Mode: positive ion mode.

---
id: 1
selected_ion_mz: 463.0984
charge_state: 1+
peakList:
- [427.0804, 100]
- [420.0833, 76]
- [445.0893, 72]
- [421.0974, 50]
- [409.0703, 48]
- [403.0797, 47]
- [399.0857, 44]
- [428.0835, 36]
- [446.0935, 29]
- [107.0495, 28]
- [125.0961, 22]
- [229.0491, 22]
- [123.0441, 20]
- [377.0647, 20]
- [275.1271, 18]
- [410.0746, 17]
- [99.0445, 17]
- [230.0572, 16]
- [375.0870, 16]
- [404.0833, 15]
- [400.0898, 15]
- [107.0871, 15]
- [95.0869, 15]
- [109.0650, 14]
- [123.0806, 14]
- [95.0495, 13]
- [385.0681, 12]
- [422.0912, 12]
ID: Neutral losses: H2O to 445.0893. Low-mass fragments fit 123.0441 C7H7O2+, 109.0650 C7H9O+, 107.0495 C7H7O+, 99.0445 C5H7O2+, 95.0495 C6H7O+. Candidate ion formulas, none certain: C23H20NaO9+, score 0.39. It comes off at 203 s.

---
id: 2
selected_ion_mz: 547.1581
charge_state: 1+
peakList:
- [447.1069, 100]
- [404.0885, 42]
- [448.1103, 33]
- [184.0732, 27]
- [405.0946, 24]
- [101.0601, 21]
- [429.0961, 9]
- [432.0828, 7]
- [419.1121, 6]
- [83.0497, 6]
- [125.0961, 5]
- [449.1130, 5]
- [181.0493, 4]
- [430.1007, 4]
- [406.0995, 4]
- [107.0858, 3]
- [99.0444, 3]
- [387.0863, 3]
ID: Low-mass fragments fit 101.0601 C5H9O2+, 83.0497 C5H7O+. It comes off at 235 s.

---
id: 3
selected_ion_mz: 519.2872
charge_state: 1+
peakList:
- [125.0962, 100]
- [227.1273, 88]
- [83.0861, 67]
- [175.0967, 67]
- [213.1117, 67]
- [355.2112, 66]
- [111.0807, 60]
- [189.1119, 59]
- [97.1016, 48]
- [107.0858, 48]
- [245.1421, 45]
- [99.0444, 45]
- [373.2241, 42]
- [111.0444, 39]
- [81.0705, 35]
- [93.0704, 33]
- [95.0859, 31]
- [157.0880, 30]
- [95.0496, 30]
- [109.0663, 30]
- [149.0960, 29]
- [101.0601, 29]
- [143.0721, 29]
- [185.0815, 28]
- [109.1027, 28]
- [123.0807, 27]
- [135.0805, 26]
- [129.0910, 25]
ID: Low-mass fragments fit 149.0960 C10H13O+, 129.0910 C7H13O2+, 111.0807 C7H11O+, 111.0444 C6H7O2+, 107.0858 C8H11+, 101.0601 C5H9O2+, 99.0444 C5H7O2+, 97.1016 C7H13+, 95.0859 C7H11+, 95.0496 C6H7O+, 93.0704 C7H9+, 83.0861 C6H11+, 81.0705 C6H9+. It comes off at 248 s.

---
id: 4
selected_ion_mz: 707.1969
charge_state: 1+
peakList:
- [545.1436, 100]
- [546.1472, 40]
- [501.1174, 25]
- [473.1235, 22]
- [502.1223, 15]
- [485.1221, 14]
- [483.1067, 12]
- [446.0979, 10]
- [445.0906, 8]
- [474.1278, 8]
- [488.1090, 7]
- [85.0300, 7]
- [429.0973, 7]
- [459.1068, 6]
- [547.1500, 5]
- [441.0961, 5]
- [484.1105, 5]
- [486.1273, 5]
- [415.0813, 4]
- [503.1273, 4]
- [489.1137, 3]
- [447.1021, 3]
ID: Ion C36H35O15+, likely [M+H]+ of C36H34O15; structure open. Confidence 0.83. It comes off at 239 s.
Assigned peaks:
545.1436: C30H25O10+
501.1174: C28H21O9+
485.1221: C28H21O8+
483.1067: C28H19O8+
473.1235: C27H21O8+
459.1068: C26H19O8+
441.0961: C26H17O7+
429.0973: C25H17O7+
Possible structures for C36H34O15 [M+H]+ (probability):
CC1Cc2c(c(O)c3c(=O)cc4oc5c(=O)cc(OC6OC(CO)C(O)C(O)C6O)c6c(O)c7c8c(c65)c4c3c2OC8(O)C(C)OC7C)C(C)O1, p=0.10
CC1OC(C)C2OC3(O)c4c(c(O)c5c(OC6OC(CO)C(O)C(O)C6O)cc(=O)c6oc7cc(=O)c8c(O)c1c2cc8c7c4c56)C(C)OC3C, p=0.04
not listed, p=0.86

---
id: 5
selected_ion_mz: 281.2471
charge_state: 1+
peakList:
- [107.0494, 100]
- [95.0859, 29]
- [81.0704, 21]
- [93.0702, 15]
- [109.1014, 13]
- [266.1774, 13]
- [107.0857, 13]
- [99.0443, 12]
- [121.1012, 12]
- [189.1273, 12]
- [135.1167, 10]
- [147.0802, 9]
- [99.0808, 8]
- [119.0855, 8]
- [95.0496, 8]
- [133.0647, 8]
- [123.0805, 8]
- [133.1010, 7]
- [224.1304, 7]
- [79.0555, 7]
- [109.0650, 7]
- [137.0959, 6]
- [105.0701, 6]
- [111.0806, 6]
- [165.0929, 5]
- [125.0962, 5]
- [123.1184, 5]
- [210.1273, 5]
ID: Ion C18H33O2+, likely [M+H]+ of C18H32O2; structure open. Confidence 0.84. It comes off at 242 s.
Assigned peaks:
137.0959: C9H13O+
135.1167: C10H15+
133.1010: C10H13+
119.0855: C9H11+
111.0806: C7H11O+
109.1014: C8H13+
109.0650: C7H9O+
107.0857: C8H11+
107.0494: C7H7O+
105.0701: C8H9+
99.0808: C6H11O+
99.0443: C5H7O2+
95.0859: C7H11+
95.0496: C6H7O+
93.0702: C7H9+
81.0704: C6H9+

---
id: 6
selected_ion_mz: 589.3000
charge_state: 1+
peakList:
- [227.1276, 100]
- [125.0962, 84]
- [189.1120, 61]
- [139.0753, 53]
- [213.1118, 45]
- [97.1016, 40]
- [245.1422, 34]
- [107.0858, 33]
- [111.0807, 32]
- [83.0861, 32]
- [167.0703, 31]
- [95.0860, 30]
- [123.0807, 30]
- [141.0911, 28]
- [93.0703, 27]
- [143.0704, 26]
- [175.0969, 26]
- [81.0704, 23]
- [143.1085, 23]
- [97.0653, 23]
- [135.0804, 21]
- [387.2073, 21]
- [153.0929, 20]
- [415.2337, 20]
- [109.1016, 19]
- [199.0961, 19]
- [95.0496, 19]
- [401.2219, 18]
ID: Best ion formula, uncertain: C32H45O10+. Confidence 0.57. It comes off at 250 s.
Assigned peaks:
415.2337: C21H35O8+
227.1276: C12H19O4+
213.1118: C11H17O4+
199.0961: C10H15O4+
189.1120: C9H17O4+
175.0969: C8H15O4+
167.0703: C9H11O3+
143.0704: C7H11O3+
141.0911: C8H13O2+
139.0753: C8H11O2+
111.0807: C7H11O+
109.1016: C8H13+
107.0858: C8H11+
97.1016: C7H13+
97.0653: C6H9O+
95.0860: C7H11+
95.0496: C6H7O+
93.0703: C7H9+
83.0861: C6H11+
81.0704: C6H9+

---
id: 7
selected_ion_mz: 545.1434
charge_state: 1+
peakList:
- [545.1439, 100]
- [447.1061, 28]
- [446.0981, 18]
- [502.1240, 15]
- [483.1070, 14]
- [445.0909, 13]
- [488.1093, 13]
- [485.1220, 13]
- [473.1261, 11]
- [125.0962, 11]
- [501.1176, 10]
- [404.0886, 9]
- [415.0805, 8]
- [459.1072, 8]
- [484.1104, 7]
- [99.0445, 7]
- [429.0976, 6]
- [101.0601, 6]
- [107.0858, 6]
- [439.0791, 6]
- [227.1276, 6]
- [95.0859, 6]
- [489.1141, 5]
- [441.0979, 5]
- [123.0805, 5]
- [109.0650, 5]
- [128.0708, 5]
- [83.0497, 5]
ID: Best ion formula, uncertain: C30H25O10+. Confidence 0.61. It comes off at 238 s.
Assigned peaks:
545.1439: C30H25O10+ precursor
501.1176: C28H21O9+ (C2H4O lost)
488.1093: C27H20O9+•
485.1220: C28H21O8+ (C2H4O2 lost)
483.1070: C28H19O8+ (C2H6O2 lost)
459.1072: C26H19O8+ (C4H6O2 lost)
445.0909: C25H17O8+
441.0979: C26H17O7+
429.0976: C25H17O7+
415.0805: C24H15O7+
404.0886: C23H16O7+•
109.0650: C7H9O+
107.0858: C8H11+
101.0601: C5H9O2+
99.0445: C5H7O2+
95.0859: C7H11+
83.0497: C5H7O+

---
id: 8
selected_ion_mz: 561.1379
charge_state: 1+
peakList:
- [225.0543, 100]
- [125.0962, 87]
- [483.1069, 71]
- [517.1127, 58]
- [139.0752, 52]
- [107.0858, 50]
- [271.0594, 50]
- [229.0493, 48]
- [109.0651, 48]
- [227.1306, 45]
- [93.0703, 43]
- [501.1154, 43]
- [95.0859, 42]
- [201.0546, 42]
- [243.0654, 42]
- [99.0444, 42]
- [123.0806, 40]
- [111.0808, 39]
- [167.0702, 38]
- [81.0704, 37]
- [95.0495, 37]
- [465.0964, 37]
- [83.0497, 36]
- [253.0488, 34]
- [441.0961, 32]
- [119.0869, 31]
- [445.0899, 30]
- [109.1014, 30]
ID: Low-mass fragments fit 111.0808 C7H11O+, 109.1014 C8H13+, 109.0651 C7H9O+, 107.0858 C8H11+, 99.0444 C5H7O2+, 95.0859 C7H11+, 95.0495 C6H7O+, 93.0703 C7H9+, 83.0497 C5H7O+, 81.0704 C6H9+. It comes off at 239 s.

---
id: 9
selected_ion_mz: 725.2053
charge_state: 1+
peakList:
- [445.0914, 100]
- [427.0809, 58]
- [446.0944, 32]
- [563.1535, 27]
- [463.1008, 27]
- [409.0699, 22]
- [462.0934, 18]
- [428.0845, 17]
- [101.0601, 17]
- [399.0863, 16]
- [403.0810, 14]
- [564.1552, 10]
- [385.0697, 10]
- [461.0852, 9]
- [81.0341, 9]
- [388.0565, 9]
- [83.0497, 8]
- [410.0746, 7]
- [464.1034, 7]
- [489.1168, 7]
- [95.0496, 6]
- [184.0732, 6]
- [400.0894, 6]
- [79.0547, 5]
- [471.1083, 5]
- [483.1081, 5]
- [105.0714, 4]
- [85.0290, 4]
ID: Neutral losses: C6H10O5 to 563.1535. Low-mass fragments fit 101.0601 C5H9O2+, 95.0496 C6H7O+, 83.0497 C5H7O+, 81.0341 C5H5O+, 79.0547 C6H7+. It comes off at 205 s.

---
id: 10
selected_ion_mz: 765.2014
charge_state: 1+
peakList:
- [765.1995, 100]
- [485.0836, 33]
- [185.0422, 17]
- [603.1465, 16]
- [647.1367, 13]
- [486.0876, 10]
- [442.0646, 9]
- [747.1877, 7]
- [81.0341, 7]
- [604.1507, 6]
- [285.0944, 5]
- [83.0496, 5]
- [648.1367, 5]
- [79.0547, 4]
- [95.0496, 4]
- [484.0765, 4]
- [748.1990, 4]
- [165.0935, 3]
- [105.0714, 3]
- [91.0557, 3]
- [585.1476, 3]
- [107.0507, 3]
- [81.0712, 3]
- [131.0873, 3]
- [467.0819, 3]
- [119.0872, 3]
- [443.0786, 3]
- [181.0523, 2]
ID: Low-mass fragments fit 95.0496 C6H7O+, 83.0496 C5H7O+, 81.0341 C5H5O+, 79.0547 C6H7+. It comes off at 201 s.

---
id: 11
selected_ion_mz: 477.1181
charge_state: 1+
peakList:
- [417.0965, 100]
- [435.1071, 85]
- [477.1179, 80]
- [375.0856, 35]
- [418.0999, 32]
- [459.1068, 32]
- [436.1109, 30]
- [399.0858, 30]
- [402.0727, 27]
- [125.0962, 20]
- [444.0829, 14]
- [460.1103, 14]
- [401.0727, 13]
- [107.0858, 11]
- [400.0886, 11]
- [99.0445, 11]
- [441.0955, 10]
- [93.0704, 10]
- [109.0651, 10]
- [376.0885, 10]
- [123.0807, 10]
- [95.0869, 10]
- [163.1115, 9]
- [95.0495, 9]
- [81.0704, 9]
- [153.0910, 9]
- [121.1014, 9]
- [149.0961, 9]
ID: Best ion formula, uncertain: C26H21O9+. Confidence 0.85. It comes off at 225 s.
Assigned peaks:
477.1179: C26H21O9+ precursor
459.1068: C26H19O8+ (H2O lost)
435.1071: C24H19O8+ (C2H2O lost)
417.0965: C24H17O7+ (C2H4O2 lost)
402.0727: C23H14O7+•
399.0858: C24H15O6+ (C2H6O3 lost)
375.0856: C22H15O6+
149.0961: C10H13O+
109.0651: C7H9O+
107.0858: C8H11+
99.0445: C5H7O2+
95.0495: C6H7O+
93.0704: C7H9+
81.0704: C6H9+

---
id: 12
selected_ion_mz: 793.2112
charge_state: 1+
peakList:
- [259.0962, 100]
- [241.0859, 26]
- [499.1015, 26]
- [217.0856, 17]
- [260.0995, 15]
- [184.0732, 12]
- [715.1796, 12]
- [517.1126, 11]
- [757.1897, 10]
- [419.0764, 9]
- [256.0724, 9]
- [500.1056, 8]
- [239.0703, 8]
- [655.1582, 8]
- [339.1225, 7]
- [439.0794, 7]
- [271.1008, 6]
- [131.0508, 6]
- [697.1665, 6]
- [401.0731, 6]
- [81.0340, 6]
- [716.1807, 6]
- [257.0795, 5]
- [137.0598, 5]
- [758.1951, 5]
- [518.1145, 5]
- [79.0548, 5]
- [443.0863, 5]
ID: Neutral losses: 2 H2O to 757.1897. Low-mass fragments fit 81.0340 C5H5O+. It comes off at 249 s.

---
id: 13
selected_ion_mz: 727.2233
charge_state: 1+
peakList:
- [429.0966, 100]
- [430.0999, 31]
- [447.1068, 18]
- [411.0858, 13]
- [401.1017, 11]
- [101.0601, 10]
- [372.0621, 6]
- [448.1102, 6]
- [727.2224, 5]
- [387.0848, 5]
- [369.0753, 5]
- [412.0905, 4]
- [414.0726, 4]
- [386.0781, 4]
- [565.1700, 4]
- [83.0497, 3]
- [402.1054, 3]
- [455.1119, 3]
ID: Ion C36H39O16+, likely [M+H]+ of C36H38O16; structure open. Confidence 0.81. It comes off at 211 s.
Assigned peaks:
727.2224: C36H39O16+ precursor
447.1068: C25H19O8+
429.0966: C25H17O7+
411.0858: C25H15O6+
401.1017: C24H17O6+
369.0753: C23H13O5+
101.0601: C5H9O2+
Possible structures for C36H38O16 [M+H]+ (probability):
CC1OC(C)C(O)C2=C1C(=O)c1c(O)cc(O)c(-c3c4c(c(O)c5c(OC6OC(CO)C(O)C(O)C6O)cc(O)cc35)C(C)OC(C)C4O)c1C2=O, p=0.21
CC1CC2=C(C(=O)c3c(O)cc4c(c3C2=O)C2(O)c3cc(O)cc(OC5OC(CO)C(O)C(O)C5O)c3C(=O)C3C(C)OC(C)C(O)C32O4)C(C)O1, p=0.04
CC1CC2=C(C(=O)c3c(O)cc4c(c3C2=O)OC2c3cc(O)cc(OC5OC(CO)C(O)C(O)C5O)c3C(=O)C3C(C)OC(C)C(O)C23O4)C(C)O1, p=0.03
not listed, p=0.72

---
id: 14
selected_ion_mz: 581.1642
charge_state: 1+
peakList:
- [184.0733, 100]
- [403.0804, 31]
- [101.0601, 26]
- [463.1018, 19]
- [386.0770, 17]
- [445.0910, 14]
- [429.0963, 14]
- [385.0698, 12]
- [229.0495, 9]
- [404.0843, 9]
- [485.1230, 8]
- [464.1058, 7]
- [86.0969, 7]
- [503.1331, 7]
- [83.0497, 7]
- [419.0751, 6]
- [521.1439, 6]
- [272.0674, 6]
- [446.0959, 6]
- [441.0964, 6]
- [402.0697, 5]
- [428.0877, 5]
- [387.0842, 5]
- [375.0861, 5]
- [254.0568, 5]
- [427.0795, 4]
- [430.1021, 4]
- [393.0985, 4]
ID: Low-mass fragments fit 101.0601 C5H9O2+, 86.0969 C5H12N+, 83.0497 C5H7O+. It comes off at 210 s.

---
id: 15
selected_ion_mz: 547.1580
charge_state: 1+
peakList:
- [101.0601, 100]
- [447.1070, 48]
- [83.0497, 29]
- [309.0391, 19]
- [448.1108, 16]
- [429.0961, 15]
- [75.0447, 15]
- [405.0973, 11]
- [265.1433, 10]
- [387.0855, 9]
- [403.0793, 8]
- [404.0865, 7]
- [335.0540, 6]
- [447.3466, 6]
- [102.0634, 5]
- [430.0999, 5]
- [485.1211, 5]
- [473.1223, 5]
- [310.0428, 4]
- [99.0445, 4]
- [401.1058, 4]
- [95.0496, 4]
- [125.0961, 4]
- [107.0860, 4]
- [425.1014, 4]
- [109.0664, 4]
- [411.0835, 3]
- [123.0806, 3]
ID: Low-mass fragments fit 101.0601 C5H9O2+, 83.0497 C5H7O+, 75.0447 C3H7O2+. It comes off at 214 s.

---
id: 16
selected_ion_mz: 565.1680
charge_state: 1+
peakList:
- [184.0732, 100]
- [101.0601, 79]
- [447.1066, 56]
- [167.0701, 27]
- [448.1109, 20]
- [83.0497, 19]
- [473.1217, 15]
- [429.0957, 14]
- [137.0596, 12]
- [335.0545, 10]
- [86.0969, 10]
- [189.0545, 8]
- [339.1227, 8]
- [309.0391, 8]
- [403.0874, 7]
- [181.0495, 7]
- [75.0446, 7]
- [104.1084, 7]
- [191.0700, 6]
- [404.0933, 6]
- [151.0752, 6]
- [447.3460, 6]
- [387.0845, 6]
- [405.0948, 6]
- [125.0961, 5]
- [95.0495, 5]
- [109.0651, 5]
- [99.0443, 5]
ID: Low-mass fragments fit 109.0651 C7H9O+, 101.0601 C5H9O2+, 99.0443 C5H7O2+, 95.0495 C6H7O+, 86.0969 C5H12N+, 83.0497 C5H7O+, 75.0446 C3H7O2+. It comes off at 219 s.

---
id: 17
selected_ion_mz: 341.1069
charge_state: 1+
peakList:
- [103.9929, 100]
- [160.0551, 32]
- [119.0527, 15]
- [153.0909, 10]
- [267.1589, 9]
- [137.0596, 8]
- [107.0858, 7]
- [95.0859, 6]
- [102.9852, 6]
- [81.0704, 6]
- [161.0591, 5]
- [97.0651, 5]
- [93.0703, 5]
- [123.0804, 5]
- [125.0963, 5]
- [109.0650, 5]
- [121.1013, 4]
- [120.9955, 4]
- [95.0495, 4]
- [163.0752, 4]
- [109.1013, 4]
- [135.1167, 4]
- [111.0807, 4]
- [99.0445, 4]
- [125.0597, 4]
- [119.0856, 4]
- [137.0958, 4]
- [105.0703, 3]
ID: Low-mass fragments fit 107.0858 C8H11+, 97.0651 C6H9O+, 95.0859 C7H11+, 81.0704 C6H9+. Candidate ion formulas, none certain: C17H17N4O2S+, score 0.32. It comes off at 238 s.

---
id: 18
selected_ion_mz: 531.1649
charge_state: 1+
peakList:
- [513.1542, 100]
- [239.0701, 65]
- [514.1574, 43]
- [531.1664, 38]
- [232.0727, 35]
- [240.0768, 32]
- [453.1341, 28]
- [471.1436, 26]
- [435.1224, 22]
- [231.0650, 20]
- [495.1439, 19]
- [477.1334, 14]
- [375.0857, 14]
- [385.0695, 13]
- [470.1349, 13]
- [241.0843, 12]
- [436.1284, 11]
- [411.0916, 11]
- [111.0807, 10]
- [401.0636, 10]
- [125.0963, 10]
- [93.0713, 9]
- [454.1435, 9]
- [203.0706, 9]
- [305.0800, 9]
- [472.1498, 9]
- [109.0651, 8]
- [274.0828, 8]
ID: Best ion formula, uncertain: C30H27O9+. Confidence 0.83. It comes off at 214 s.
Assigned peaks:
531.1664: C30H27O9+ precursor
513.1542: C30H25O8+ (H2O lost)
495.1439: C30H23O7+ (2 H2O lost)
477.1334: C30H21O6+ (3 H2O lost)
471.1436: C28H23O7+ (C2H4O2 lost)
470.1349: C28H22O7+•
453.1341: C28H21O6+ (C2H6O3 lost)
435.1224: C28H19O5+ (C2H8O4 lost)
375.0857: C22H15O6+
239.0701: C15H11O3+
232.0727: C13H12O4+•
231.0650: C13H11O4+
203.0706: C12H11O3+
111.0807: C7H11O+
109.0651: C7H9O+

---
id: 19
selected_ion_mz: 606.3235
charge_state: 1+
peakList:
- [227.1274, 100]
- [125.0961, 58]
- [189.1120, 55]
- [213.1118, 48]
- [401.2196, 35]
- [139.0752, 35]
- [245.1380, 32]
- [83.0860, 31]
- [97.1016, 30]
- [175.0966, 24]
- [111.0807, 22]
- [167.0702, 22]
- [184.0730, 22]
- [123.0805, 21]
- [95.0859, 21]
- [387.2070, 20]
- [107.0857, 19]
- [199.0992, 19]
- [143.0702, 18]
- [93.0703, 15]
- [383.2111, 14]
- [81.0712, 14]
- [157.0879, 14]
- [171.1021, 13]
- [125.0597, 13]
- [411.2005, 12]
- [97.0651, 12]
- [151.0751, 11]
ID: Low-mass fragments fit 171.1021 C9H15O3+, 143.0702 C7H11O3+, 125.0597 C7H9O2+, 111.0807 C7H11O+, 107.0857 C8H11+, 97.1016 C7H13+, 97.0651 C6H9O+, 95.0859 C7H11+, 93.0703 C7H9+, 83.0860 C6H11+. It comes off at 252 s.

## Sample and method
Listed for the study as a whole: Homo sapiens, environmental samples
MS platform: Orbitrap (Q-Exactive)
Preparation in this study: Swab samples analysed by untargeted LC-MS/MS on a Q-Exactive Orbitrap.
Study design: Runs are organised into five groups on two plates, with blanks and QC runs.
Material: swab
Accession: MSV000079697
